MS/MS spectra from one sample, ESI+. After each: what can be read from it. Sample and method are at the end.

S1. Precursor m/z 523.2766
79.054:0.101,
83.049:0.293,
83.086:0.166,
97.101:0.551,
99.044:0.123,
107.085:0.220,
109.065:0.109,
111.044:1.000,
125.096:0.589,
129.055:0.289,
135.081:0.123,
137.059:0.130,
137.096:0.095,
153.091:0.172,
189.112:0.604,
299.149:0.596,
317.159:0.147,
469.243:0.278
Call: Tentative composition C24H43O12+. This ion alone may not settle the call. (p = 0.56). Retention 3.8 min.
Peak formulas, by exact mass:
- 79.054: C6H7+
- 83.049: C5H7O+
- 83.086: C6H11+
- 97.101: C7H13+
- 99.044: C5H7O2+
- 107.085: C8H11+
- 109.065: C7H9O+
- 111.044: C6H7O2+
- 129.055: C6H9O3+
- 137.059: C8H9O2+
- 137.096: C9H13O+
- 153.091: C9H13O2+
- 189.112: C9H17O4+
- 299.149: C15H23O6+
- 317.159: C15H25O7+
- 469.243: C24H37O9+ (loss of 3 H2O)

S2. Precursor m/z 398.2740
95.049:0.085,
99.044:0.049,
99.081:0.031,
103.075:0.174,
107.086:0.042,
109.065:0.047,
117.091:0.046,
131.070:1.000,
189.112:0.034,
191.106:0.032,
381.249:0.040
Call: Likely formula C18H36O8 ([M+NH4]+, ion C18H40NO8+). (p = 0.86). Retention 3.7 min.
Peak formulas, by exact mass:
- 95.049: C6H7O+
- 99.044: C5H7O2+
- 103.075: C5H11O2+
- 107.086: C8H11+
- 109.065: C7H9O+
- 117.091: C6H13O2+
- 131.070: C6H11O3+

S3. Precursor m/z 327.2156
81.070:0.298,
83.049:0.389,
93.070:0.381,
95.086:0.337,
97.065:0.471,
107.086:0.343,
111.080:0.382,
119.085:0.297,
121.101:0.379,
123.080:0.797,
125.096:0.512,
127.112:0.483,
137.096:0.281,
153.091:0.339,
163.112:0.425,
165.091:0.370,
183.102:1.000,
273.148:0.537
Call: Likely formula C18H30O5 ([M+H]+, ion C18H31O5+). (p = 0.78). Retention 3.8 min.
Peak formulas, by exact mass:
- 81.070: C6H9+
- 83.049: C5H7O+
- 93.070: C7H9+
- 95.086: C7H11+
- 97.065: C6H9O+
- 107.086: C8H11+
- 111.080: C7H11O+
- 119.085: C9H11+
- 123.080: C8H11O+
- 127.112: C8H15O+
- 137.096: C9H13O+
- 153.091: C9H13O2+
- 163.112: C11H15O+
- 165.091: C10H13O2+
- 183.102: C10H15O3+

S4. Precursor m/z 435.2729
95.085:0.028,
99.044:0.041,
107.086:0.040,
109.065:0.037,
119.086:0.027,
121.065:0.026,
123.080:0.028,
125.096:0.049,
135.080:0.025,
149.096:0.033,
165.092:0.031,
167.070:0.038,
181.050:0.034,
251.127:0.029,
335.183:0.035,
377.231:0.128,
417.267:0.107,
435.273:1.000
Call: Small ions: 165.092 C10H13O2+, 149.096 C10H13O+, 119.086 C9H11+, 109.065 C7H9O+, 107.086 C8H11+, 99.044 C5H7O2+, 95.085 C7H11+. Retention 3.7 min.

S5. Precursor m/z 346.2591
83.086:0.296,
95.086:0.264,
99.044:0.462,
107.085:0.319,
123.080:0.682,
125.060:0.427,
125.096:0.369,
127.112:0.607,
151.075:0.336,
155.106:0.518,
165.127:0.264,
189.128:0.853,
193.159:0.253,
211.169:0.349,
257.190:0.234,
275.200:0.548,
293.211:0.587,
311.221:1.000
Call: Likely formula C18H32O5 ([M+NH4]+, ion C18H36NO5+). (p = 0.80). Retention 3.7 min.
Peak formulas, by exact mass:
- 83.086: C6H11+
- 95.086: C7H11+
- 99.044: C5H7O2+
- 107.085: C8H11+
- 123.080: C8H11O+
- 125.060: C7H9O2+
- 127.112: C8H15O+
- 151.075: C9H11O2+
- 155.106: C9H15O2+
- 165.127: C11H17O+
- 189.128: C13H17O+
- 211.169: C13H23O2+
- 257.190: C18H25O+ (loss of H11NO4)
- 275.200: C18H27O2+ (loss of H9NO3)
- 293.211: C18H29O3+ (loss of 2 H2O + NH3)
- 311.221: C18H31O4+ (loss of H2O + NH3)

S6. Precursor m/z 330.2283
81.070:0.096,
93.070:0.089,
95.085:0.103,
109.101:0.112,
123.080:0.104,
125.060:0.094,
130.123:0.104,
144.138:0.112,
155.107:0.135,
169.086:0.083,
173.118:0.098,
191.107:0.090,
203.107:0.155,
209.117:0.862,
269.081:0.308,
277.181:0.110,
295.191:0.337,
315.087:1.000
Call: Likely formula C17H28O5 ([M+NH4]+, ion C17H32NO5+). Some main peaks are unassigned, so the spectrum may be mixed. Retention 3.8 min.

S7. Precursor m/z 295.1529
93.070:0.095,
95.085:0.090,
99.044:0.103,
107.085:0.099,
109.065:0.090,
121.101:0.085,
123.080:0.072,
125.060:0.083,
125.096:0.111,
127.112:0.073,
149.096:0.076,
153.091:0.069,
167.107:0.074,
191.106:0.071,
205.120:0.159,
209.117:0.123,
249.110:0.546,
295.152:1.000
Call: Tentative composition C14H24NaO5+. This ion alone may not settle the call. (p = 0.89). Retention 3.7 min.
Peak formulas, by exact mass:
- 93.070: C7H9+
- 95.085: C7H11+
- 99.044: C5H7O2+
- 107.085: C8H11+
- 109.065: C7H9O+
- 123.080: C8H11O+
- 125.060: C7H9O2+
- 127.112: C8H15O+
- 149.096: C10H13O+
- 153.091: C9H13O2+
- 167.107: C10H15O2+
- 191.106: C12H15O2+
- 205.120: C11H18NaO2+ (loss of C3H6O3)
- 209.117: C12H17O3+ (loss of C2H7NaO2)
- 249.110: C12H18NaO4+ (loss of C2H6O)
- 295.152: C14H24NaO5+ (precursor)

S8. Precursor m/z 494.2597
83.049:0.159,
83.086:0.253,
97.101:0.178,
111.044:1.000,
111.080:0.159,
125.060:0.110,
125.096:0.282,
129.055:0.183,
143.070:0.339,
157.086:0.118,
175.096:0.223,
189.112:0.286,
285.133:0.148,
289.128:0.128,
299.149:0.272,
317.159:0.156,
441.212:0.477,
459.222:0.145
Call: Tentative composition C22H40NO11+. (p = 0.56). Retention 3.7 min.
Peak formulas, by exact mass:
- 83.049: C5H7O+
- 83.086: C6H11+
- 97.101: C7H13+
- 111.044: C6H7O2+
- 111.080: C7H11O+
- 125.060: C7H9O2+
- 129.055: C6H9O3+
- 143.070: C7H11O3+
- 157.086: C8H13O3+
- 175.096: C8H15O4+
- 189.112: C9H17O4+
- 285.133: C14H21O6+
- 289.128: C13H21O7+
- 299.149: C15H23O6+
- 317.159: C15H25O7+
- 441.212: C22H33O9+ (loss of 2 H2O + NH3)
- 459.222: C22H35O10+ (loss of H2O + NH3)

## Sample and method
Species named by the depositors: Homo sapiens
Mass spectrometer: Q Exactive
Sample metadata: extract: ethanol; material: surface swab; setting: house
Dataset: Homechem LCMS data
Tags: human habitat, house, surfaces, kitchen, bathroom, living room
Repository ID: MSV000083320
